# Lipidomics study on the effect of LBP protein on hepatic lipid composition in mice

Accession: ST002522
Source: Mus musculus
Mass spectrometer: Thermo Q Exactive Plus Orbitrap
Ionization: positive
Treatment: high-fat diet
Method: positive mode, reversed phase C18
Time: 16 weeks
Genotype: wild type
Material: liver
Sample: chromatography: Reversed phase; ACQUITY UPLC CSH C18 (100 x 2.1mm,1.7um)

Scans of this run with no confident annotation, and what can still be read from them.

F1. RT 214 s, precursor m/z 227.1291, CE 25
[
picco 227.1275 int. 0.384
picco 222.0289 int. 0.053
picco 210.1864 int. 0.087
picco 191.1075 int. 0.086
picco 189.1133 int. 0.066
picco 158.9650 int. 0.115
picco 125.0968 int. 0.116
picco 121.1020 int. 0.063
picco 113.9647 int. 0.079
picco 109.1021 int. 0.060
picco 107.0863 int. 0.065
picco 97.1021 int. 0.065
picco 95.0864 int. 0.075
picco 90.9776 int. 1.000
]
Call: Ion formula probably C12H19O4+. Much of the strong signal is not assigned to this ion. The spectrum may be mixed.

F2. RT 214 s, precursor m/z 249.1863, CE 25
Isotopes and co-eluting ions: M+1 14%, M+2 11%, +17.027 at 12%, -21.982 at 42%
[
picco 249.1861 int. 1.000 [precursor]
picco 231.2119 int. 0.277
picco 231.1754 int. 0.184 [C16H23O+]
picco 221.1906 int. 0.318
picco 203.1806 int. 0.312 [C15H23+]
picco 161.0974 int. 0.266 [C11H13O+]
picco 147.1178 int. 0.204 [C11H15+]
picco 135.1178 int. 0.131 [C10H15+]
picco 133.1022 int. 0.174 [C10H13+]
picco 123.0814 int. 0.145 [C8H11O+]
picco 121.1022 int. 0.183 [C9H13+]
picco 95.0868 int. 0.220 [C7H11+]
picco 93.0708 int. 0.162 [C7H9+]
picco 81.0705 int. 0.132 [C6H9+]
]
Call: Composition C16H25O2+; not identified further.

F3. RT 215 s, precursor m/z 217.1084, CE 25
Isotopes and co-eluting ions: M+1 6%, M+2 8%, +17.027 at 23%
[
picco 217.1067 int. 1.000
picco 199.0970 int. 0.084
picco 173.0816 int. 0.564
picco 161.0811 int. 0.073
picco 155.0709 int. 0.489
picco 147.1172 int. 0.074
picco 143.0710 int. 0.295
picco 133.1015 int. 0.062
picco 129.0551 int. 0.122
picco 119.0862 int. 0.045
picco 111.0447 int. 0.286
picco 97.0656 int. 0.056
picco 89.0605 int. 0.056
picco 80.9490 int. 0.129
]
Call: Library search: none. Formula: undetermined. Small ions: 111.0447 C6H7O2+, 97.0656 C6H9O+, 89.0605 C4H9O2+.

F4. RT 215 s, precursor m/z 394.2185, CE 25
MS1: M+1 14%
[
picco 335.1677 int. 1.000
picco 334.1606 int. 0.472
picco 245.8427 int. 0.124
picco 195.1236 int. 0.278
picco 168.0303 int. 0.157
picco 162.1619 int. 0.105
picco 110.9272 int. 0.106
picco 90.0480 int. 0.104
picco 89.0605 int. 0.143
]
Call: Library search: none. Formula: undetermined. Small ions: 162.1619 C7H20N3O+, 89.0605 C4H9O2+.

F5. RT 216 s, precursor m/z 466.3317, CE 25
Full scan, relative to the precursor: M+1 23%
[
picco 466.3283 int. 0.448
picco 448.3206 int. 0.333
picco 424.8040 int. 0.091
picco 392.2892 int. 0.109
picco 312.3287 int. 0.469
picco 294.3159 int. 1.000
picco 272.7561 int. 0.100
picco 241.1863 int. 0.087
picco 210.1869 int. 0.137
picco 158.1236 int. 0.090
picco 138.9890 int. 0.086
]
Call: Ion formula probably C23H49NO6P+. This ion alone may not settle the call.

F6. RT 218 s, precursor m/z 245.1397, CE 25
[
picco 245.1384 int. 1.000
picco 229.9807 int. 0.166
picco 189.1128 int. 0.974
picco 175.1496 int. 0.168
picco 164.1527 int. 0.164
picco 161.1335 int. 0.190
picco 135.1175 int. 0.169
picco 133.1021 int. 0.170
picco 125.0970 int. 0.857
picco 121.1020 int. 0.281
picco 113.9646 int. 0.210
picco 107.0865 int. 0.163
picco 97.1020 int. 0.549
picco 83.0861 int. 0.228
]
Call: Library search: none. Formula: undetermined. Small ions: 135.1175 C10H15+, 125.0970 C8H13O+, 121.1020 C9H13+, 107.0865 C8H11+, 97.1020 C7H13+, 83.0861 C6H11+. The spectrum may be mixed.

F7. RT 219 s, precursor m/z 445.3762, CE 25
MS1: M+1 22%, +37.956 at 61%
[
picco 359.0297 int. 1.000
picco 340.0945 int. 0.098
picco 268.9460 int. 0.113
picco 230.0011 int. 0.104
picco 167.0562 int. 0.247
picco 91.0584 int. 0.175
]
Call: Reads as siloxane background ion.

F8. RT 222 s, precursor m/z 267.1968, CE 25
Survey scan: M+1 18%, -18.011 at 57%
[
picco 267.1978 int. 0.934 [precursor]
picco 249.1859 int. 1.000
picco 239.2017 int. 0.248 [C15H27O2+]
picco 221.1913 int. 0.220 [C15H25O+]
picco 203.1811 int. 0.176 [C15H23+]
picco 151.1131 int. 0.120 [C10H15O+]
picco 137.0971 int. 0.113 [C9H13O+]
picco 133.1020 int. 0.192 [C10H13+]
picco 121.1022 int. 0.111 [C9H13+]
picco 109.1023 int. 0.146 [C8H13+]
picco 107.0866 int. 0.149 [C8H11+]
picco 95.0864 int. 0.211 [C7H11+]
picco 93.0705 int. 0.140 [C7H9+]
picco 81.0709 int. 0.218 [C6H9+]
]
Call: Composition C16H27O3+; not identified further.

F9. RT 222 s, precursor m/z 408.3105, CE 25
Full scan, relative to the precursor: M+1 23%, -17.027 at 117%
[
picco 250.1783 int. 1.000
picco 221.1760 int. 0.245 [C11H25O4+]
picco 206.1526 int. 0.167 [C11H21NNaO+]
picco 195.1244 int. 0.171
picco 178.1225 int. 0.205 [C9H17NNaO+]
picco 164.1046 int. 0.187
picco 144.8750 int. 0.156
picco 119.1487 int. 0.135
picco 110.9201 int. 0.203
picco 94.0274 int. 0.326 [C3H5NNaO+]
picco 90.9781 int. 0.202
picco 89.0610 int. 0.210
picco 81.0240 int. 0.140
picco 81.0196 int. 0.812 [CH5O4+]
]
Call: Ion formula probably C22H43NNaO4+. This ion alone may not settle the call.

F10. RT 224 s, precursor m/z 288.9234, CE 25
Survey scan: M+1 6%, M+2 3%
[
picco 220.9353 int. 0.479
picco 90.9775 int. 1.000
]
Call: Reads as inorganic or metal-containing ion.

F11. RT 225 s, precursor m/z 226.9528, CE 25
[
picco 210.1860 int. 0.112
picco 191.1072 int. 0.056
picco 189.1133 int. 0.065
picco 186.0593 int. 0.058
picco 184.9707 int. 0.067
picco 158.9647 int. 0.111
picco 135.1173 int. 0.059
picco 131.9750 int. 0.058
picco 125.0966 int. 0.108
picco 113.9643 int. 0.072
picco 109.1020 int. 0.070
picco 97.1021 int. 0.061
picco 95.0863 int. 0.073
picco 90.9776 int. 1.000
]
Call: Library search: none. Formula: undetermined. The spectrum may be mixed.

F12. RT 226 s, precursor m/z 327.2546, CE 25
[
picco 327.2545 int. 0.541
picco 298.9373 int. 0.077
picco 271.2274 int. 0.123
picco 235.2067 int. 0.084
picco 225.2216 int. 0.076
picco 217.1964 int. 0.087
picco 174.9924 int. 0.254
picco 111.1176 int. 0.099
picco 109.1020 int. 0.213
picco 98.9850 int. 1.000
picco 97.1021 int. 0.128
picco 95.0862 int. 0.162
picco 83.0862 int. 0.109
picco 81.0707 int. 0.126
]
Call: Composition C19H35O4+; not identified further. This scan alone may not settle the call. The spectrum may be mixed.

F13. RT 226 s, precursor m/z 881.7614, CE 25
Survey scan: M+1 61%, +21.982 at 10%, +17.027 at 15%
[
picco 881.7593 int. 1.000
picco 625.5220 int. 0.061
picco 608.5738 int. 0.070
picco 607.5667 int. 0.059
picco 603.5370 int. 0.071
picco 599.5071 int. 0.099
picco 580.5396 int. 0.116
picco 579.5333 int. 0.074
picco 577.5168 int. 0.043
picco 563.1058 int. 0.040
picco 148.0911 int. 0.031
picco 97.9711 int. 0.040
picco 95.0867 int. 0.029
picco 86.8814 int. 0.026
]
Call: Composition C55H102NaO6+; not identified further. This scan alone may not settle the call.

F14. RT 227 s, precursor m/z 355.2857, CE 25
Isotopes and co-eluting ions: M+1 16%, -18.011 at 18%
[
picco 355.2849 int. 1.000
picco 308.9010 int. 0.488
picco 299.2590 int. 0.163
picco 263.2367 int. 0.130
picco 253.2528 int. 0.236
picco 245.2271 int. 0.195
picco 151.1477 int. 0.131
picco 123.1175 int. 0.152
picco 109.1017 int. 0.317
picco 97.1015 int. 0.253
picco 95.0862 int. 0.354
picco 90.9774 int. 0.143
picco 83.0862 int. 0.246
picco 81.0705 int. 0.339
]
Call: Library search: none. Formula: undetermined. Small ions: 123.1175 C9H15+, 109.1017 C8H13+, 97.1015 C7H13+, 95.0862 C7H11+, 83.0862 C6H11+, 81.0705 C6H9+.

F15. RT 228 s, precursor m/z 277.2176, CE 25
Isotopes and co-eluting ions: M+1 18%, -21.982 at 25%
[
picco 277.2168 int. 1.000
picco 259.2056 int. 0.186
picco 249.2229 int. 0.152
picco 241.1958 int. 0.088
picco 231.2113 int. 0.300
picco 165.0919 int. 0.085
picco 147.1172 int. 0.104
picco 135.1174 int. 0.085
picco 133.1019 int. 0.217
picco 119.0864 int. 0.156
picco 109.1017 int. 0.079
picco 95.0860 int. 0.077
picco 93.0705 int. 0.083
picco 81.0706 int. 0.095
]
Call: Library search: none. Formula: undetermined. Precursor loses CO to 249.2229. Small ions: 135.1174 C10H15+, 133.1019 C10H13+, 119.0864 C9H11+, 109.1017 C8H13+, 95.0860 C7H11+, 93.0705 C7H9+, 81.0706 C6H9+.

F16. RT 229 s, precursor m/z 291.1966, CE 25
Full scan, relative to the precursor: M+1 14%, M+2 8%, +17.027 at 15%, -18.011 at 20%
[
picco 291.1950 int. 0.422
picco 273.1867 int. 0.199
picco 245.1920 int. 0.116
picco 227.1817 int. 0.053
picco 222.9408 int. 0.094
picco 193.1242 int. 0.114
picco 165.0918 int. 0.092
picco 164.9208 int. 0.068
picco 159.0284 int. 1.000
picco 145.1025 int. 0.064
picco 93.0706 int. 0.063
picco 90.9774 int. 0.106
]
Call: Composition C18H27O3+; not identified further. This ion alone may not settle the call. Much of the strong signal is not assigned to this ion.

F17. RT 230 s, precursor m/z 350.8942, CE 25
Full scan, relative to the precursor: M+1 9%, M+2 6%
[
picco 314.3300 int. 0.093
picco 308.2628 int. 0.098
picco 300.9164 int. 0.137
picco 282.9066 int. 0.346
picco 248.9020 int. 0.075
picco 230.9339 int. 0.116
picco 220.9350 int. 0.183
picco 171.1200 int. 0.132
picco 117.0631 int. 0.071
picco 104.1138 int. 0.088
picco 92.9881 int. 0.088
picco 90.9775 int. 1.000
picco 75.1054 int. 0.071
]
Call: Reads as inorganic or metal-containing ion.

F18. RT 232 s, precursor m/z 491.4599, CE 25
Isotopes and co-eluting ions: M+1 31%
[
picco 491.4585 int. 0.071 [precursor]
picco 485.8099 int. 0.022
picco 474.4294 int. 0.088
picco 422.8052 int. 0.118
picco 395.8160 int. 0.034
picco 227.2126 int. 0.357
picco 210.1861 int. 1.000 [C13H24NO+]
]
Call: C31H59N2O2+; most likely C31H58N2O2 as [M+H]+. No structure assigned.

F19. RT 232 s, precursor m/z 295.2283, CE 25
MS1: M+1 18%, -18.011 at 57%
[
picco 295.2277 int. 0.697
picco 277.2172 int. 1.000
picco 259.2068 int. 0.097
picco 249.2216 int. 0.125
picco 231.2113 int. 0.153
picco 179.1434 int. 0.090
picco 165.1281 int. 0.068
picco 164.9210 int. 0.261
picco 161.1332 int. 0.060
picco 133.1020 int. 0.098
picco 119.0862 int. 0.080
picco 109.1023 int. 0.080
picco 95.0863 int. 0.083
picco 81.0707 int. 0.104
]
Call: Composition C18H31O3+; not identified further.

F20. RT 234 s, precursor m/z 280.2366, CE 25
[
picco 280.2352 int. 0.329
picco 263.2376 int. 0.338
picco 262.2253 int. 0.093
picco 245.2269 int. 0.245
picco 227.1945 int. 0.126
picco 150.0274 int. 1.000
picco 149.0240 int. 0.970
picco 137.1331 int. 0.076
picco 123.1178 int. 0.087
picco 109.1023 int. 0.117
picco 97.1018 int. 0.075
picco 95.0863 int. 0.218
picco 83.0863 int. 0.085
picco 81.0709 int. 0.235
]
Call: Composition C18H31O2+; not identified further. What was isolated is the M+1 isotope of that ion. The spectrum may be mixed.

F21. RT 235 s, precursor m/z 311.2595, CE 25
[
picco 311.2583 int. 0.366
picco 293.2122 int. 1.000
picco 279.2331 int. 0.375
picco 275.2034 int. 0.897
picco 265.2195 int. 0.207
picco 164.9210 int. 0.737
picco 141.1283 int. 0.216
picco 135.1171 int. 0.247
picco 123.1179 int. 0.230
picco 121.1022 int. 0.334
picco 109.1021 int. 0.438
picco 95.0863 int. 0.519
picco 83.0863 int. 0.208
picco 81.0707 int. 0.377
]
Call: Composition C19H35O3+; not identified further. This ion alone may not settle the call. The spectrum may be mixed.

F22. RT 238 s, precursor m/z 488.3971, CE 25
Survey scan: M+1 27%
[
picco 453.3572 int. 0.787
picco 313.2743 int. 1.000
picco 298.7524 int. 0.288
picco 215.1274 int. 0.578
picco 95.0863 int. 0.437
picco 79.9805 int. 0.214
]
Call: Composition C27H54NO6+; not identified further. This scan alone may not settle the call.

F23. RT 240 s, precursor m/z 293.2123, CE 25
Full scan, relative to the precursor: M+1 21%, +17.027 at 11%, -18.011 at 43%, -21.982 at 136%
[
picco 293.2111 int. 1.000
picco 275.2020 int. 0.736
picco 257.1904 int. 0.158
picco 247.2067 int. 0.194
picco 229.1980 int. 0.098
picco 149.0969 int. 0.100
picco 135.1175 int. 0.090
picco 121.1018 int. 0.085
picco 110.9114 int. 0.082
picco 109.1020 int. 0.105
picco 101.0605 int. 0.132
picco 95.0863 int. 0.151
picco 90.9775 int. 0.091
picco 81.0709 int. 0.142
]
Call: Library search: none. Formula: undetermined. Precursor loses H2O to 275.2020, CH2O2 to 247.2067, CH2O2 + H2O to 229.1980. Small ions: 135.1175 C10H15+, 121.1018 C9H13+, 109.1020 C8H13+, 101.0605 C5H9O2+, 95.0863 C7H11+, 81.0709 C6H9+.

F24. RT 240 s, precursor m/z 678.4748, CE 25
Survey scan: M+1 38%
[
picco 678.4753 int. 0.089 [precursor]
picco 230.6494 int. 0.024
picco 184.0743 int. 1.000 [C5H15NO4P+]
picco 116.6357 int. 0.021
]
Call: C35H69NO9P+; most likely C35H69NO9P as [M]+. No structure assigned. This scan alone may not settle the call.

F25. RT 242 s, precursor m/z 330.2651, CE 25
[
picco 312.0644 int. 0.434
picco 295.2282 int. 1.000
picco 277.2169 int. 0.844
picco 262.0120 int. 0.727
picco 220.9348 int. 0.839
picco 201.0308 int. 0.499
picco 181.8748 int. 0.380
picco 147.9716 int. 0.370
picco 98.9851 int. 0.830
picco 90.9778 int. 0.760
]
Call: Ion formula probably C18H36NO4+. The spectrum may be mixed.

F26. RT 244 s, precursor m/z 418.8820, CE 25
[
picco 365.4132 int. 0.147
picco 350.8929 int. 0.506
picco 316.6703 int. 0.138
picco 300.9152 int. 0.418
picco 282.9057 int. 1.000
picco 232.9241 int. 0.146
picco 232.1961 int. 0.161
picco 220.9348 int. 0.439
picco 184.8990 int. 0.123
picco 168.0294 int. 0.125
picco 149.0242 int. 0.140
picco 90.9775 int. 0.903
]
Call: Reads as inorganic or metal-containing ion. The spectrum may be mixed.

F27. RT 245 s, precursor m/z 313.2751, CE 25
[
picco 313.2745 int. 1.000 [precursor]
picco 295.2288 int. 0.298
picco 277.2173 int. 0.230
picco 271.2276 int. 0.439
picco 217.1961 int. 0.140 [C16H25+]
picco 182.9034 int. 0.135
picco 141.1280 int. 0.132 [C9H17O+]
picco 123.1175 int. 0.164 [C9H15+]
picco 109.1019 int. 0.244 [C8H13+]
picco 97.1019 int. 0.188 [C7H13+]
picco 95.0862 int. 0.264 [C7H11+]
picco 90.9774 int. 0.188
picco 83.0865 int. 0.201 [C6H11+]
picco 81.0707 int. 0.246 [C6H9+]
]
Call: Composition C19H37O3+; not identified further. May be an in-source fragment. The spectrum may be mixed.

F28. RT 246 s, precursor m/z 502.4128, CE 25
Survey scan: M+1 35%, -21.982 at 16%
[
picco 467.3786 int. 1.000 [C28H51O5+]
picco 361.2765 int. 0.174
picco 313.2761 int. 0.740 [C19H37O3+]
picco 229.1446 int. 0.519 [C12H21O4+]
picco 144.8840 int. 0.151
picco 117.8619 int. 0.139
picco 110.1361 int. 0.125
picco 90.9772 int. 0.171
]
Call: Ion formula probably C28H56NO6+.

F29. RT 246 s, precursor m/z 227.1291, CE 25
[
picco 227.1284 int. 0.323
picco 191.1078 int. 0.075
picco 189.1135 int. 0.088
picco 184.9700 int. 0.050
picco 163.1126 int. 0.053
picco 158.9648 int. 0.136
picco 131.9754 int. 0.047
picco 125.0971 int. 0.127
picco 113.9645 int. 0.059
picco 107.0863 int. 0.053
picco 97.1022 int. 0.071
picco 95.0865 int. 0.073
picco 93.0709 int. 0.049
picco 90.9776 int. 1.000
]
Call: Ion formula probably C12H19O4+. Much of the strong signal is not assigned to this ion. The spectrum may be mixed.
